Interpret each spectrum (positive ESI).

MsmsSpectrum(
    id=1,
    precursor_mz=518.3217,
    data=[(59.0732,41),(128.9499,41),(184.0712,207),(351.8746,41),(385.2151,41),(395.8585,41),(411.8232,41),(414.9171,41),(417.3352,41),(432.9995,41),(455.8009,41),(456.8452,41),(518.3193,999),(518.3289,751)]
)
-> Ion formula probably C26H49NO7P+. A better scan would help confirm this. Estimated probability 0.81. It comes off at 1.7 min.
Peaks: m/z 518.3289 precursor | m/z 518.3193 precursor | m/z 385.2151 C20H34O5P+

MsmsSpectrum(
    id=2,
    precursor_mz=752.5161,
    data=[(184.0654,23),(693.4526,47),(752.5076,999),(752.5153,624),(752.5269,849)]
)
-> A weak lead: PC 32:2, C40H76NO8P, [M+Na]+. Another ion of the same compound would help confirm this. Estimated probability 0.70. It comes off at 7.8 min.
Peaks: m/z 752.5269 precursor | m/z 752.5153 precursor | m/z 693.4526 C37H67NaO8P+ loss of C3H9N

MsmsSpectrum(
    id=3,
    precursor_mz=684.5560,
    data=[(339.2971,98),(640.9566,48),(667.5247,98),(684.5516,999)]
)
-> Likely inorganic or metal-containing ion. Estimated probability 0.65. It comes off at 11.6 min.

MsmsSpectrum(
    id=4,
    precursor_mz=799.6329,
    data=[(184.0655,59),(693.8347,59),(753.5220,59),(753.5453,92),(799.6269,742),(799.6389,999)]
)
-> Ion formula probably C45H88N2O7P+. Another ion of the same compound would help confirm this. It comes off at 12.5 min.

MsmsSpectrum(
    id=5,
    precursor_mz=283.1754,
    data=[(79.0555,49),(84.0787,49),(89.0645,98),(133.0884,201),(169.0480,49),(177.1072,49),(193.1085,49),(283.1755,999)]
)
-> [M+H]+ of C12H26O7; best candidate, uncertain: Hexaethylene glycol, OCCOCCOCCOCCOCCOCCO. It comes off at 18.0 min.

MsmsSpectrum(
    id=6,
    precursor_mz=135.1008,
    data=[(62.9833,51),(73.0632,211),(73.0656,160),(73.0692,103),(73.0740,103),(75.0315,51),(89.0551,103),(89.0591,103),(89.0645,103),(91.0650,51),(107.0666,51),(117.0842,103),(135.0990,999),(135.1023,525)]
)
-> Ion formula probably C6H15O3+. It comes off at 18.3 min.

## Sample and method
Organism or sample type: Homo sapiens
Preparation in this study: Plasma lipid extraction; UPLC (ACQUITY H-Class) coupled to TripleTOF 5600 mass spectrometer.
Material: plasma
Study: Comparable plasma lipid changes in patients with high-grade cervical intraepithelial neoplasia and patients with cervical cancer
Keywords: Cervical cancer, Lipid metabolism
Accession: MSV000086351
